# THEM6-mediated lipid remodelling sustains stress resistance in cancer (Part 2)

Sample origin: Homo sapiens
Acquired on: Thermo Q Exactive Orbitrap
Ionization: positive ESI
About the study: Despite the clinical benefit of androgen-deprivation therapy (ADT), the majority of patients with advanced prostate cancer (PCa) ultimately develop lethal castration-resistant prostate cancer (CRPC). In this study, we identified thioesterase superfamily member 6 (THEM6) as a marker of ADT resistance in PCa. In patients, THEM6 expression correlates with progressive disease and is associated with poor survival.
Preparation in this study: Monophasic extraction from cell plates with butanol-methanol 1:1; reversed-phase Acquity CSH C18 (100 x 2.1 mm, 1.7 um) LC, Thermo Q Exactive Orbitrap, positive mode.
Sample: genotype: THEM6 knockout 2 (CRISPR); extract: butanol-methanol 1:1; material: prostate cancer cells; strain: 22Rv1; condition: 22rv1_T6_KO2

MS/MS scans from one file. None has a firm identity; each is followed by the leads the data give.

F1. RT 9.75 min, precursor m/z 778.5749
major: 116.1435 [C7H18N+]	387.2888 [C25H39O3+]	184.0733 [C5H15NO4P+]	392.2917 [C20H43NO4P+]
minor: 287.7076	472.7934	172.0691	81.0696 [C6H9+]	96.9156
Assignment: Tentative composition C45H81NO7P+. Estimated probability 0.81.

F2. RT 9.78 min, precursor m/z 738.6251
major: 264.2684 [C18H34N+]
minor: 738.6160 [C44H84NO7+ precursor]	558.5582	644.4965	59.0494	571.7786	576.5660	212.1470	372.8666	124.9911
Assignment: Tentatively the lipid HexCer 38:1;O2 (C44H85NO8, [M+H-H2O]+). Another ion of the same compound would help confirm this. Estimated probability 0.51.

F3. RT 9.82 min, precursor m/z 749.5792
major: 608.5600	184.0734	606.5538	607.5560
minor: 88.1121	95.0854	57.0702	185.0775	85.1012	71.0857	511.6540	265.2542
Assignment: Neutral losses: C2H8NO4P to 608.5600. Fragments with one fitting formula: 88.1121 C5H14N+.

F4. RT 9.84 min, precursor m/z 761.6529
major: 184.0733 [C5H15NO4P+]
minor: 185.0768
Assignment: Ion C43H90N2O6P+, likely [M+H]+ of C43H89N2O6P; structure open. Estimated probability 0.88.

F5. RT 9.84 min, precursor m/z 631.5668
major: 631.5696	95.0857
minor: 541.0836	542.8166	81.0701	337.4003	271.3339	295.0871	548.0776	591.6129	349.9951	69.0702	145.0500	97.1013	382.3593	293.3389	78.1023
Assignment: Tentative composition C41H75O4+.

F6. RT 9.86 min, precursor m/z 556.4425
major: 89.0597 [C4H9O2+]	133.0858 [C6H13O3+]	371.2278 [C16H35O9+ (loss of C12H27N)]	177.1118 [C8H17O4+]
minor: 313.2714	314.2780	308.0385	259.1571	71.0859 [C5H11+]	77.9191	82.9279
Assignment: Likely Octaethylene glycol monododecyl ether, CCCCCCCCCCCCOCCOCCOCCOCCOCCOCCOCCOCCO or a close isomer (C28H58O9, [M+NH4]+). Class: Organooxygen compounds. Estimated probability 0.74.
Candidates for C28H58O9 [M+NH4]+, with the chance of each: 0.74 Octaethylene glycol monododecyl ether, CCCCCCCCCCCCOCCOCCOCCOCCOCCOCCOCCOCCO; 0.26 none of these

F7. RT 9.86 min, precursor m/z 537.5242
major: 71.0857 [C5H11+]	57.0702 [C4H9+]	85.1012 [C6H13+]	57.0338 [C3H5O+]
minor: 95.0855 [C7H11+]	362.1388	81.0701 [C6H9+]	450.4997	83.0857 [C6H11+]
Assignment: Tentative composition C35H69O3+. Estimated probability 0.60.

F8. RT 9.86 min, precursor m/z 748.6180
major: 607.5573
minor: 184.0734 [C5H15NO4P+]	606.5539	605.5505 [C39H73O4+ (loss of C3H14NO3P)]	95.0856 [C7H11+]	97.1013	81.0700	109.1016	71.0857	57.0703	608.5573	85.1011	266.2562	265.2537	83.0856
Assignment: Ion C42H87NO7P+, likely [M+H]+ of C42H86NO7P; structure open. Class: Glycerophospholipids. Estimated probability 0.90.

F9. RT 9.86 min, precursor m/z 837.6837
major: 184.0733 [C5H15NO4P+]
minor: 655.7383	828.4423	502.9356	372.0019	240.0874	540.8108	241.7623
Assignment: Likely the lipid SM 44:4;O2 (C49H93N2O6P, [M+H]+). Estimated probability 0.80.

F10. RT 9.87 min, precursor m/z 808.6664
major: 262.2525 [C18H32N+]
minor: 628.6045 [C42H78NO2+ (loss of C6H12O6)]	250.2526 [C17H32N+]	790.6539 [C48H88NO7+ (loss of H2O)]	335.3170	537.3108	542.7515	280.2629	462.0689	367.2689	258.2577	139.9390
Assignment: Tentatively the lipid HexCer 42:3;O2 (C48H89NO8, [M+H]+). Estimated probability 0.65.

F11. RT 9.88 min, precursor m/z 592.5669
major: 262.2526 [C18H32N+]	264.2686 [C18H34N+]	280.2627 [C18H34NO+]
minor: 59.0607	574.5524	332.1410	95.9445	94.0646 [C6H8N+]	295.0518
Assignment: Tentatively the lipid Cer 38:2;O2 (C38H73NO3, [M+H]+). Estimated probability 0.61.

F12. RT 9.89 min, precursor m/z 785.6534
major: 184.0734 [C5H15NO4P+]
minor: 86.0965
Assignment: Likely the lipid SM 40:2;O2 (C45H89N2O6P, [M+H]+). Estimated probability 0.89.

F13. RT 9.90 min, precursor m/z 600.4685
major: 89.0598 [C4H9O2+]	133.0859 [C6H13O3+]	404.8475	177.1128 [C8H17O4+]	386.8360	415.2530 [C18H39O10+ (loss of C12H27N)]
minor: 517.8062	309.2807	564.5638	221.1373	537.8663	368.8261	125.0038	284.8883	327.2546 [C22H33NO+•]	559.0312	116.9162	332.1825	62.0019	70.0953
Assignment: Likely Polidocanol, CCCCCCCCCCCCOCCOCCOCCOCCOCCOCCOCCOCCOCCO or a close isomer (C30H62O10, [M+NH4]+). Estimated probability 0.86.
Candidates for C30H62O10 [M+NH4]+, with the chance of each: 0.86 Polidocanol, CCCCCCCCCCCCOCCOCCOCCOCCOCCOCCOCCOCCOCCO; 0.14 none of these

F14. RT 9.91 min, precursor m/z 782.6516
major: 262.2529 [C18H32N+]
minor: 602.5874 [C40H76NO2+ (loss of C6H12O6)]	280.2624	250.2531 [C17H32N+]	764.6293	584.5727	184.0734	222.2763
Assignment: Likely the lipid HexCer 40:2;O2 (C46H87NO8, [M+H]+). Estimated probability 0.70.

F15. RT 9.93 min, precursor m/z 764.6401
major: 262.2530 [C18H32N+]	102.1277 [C6H16N+]
minor: 764.6346 [C46H86NO7+ precursor]	184.0736 [C9H12O4+•]	250.2529 [C17H32N+]	584.5759 [C40H74NO+ (loss of C6H12O6)]	262.2784	602.5878 [C40H76NO2+ (loss of C6H10O5)]	60.0809 [C3H10N+]	280.2631 [C18H34NO+]	586.5973	103.1308	85.1015	184.7844
Assignment: Likely the lipid HexCer 40:2;O2 (C46H87NO8, [M+H-H2O]+). Estimated probability 0.71.

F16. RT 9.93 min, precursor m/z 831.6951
major: 184.0734 [C5H15NO4P+]
minor: 86.0966
Assignment: Tentative composition C47H96N2O7P+. Estimated probability 0.80.

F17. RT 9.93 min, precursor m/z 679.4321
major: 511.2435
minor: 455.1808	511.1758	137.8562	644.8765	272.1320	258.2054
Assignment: Formula candidates: C40H59N2O7+ (66% of fragment height).

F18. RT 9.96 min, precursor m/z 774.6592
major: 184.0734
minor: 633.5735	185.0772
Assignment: Likely the lipid SM 39:1;O2 (C44H89N2O6P, [M+H]+). What was isolated is the M+1 isotope of that ion. Estimated probability 0.72.

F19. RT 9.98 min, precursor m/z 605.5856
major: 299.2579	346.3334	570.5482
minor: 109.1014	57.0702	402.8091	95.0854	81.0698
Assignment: Neutral losses: H2O + NH3 to 570.5482. Fragments with one fitting formula: 109.1014 C8H13+, 95.0854 C7H11+, 81.0698 C6H9+, 57.0702 C4H9+.

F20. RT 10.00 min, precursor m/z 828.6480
major: 184.0733 [C5H15NO4P+]
minor: 702.8538	353.1679	784.8021	384.0641	101.0583	198.1070	257.2964	270.2972	113.1290
Assignment: Tentative composition C47H91NO8P+. Class: Glycerophospholipids. Estimated probability 0.87.

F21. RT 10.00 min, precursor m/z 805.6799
major: 184.0733 [C5H15NO4P+]
minor: 588.8948	172.9167	539.3566	449.2489	142.0777	69.8948	92.9526	78.9589
Assignment: Tentative composition C45H94N2O7P+. Estimated probability 0.80.

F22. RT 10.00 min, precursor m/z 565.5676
major: 282.2796 [C18H36NO+]	310.3102 [C20H40NO+]	299.3050 [C18H39N2O+]	327.3374 [C20H43N2O+]	281.2953 [C18H37N2+]	309.3268 [C20H41N2+]
minor: 335.7216	194.1600
Assignment: Likely N-[2-(hexadecanoylamino)ethyl]octadecanamide, CCCCCCCCCCCCCCCCCC(=O)NCCNC(=O)CCCCCCCCCCCCCCC or a close isomer (C36H72N2O2, [M+H]+). Estimated probability 0.73.
Candidates for C36H72N2O2 [M+H]+, with the chance of each: 0.73 N-[2-(hexadecanoylamino)ethyl]octadecanamide, CCCCCCCCCCCCCCCCCC(=O)NCCNC(=O)CCCCCCCCCCCCCCC; 0.27 none of these
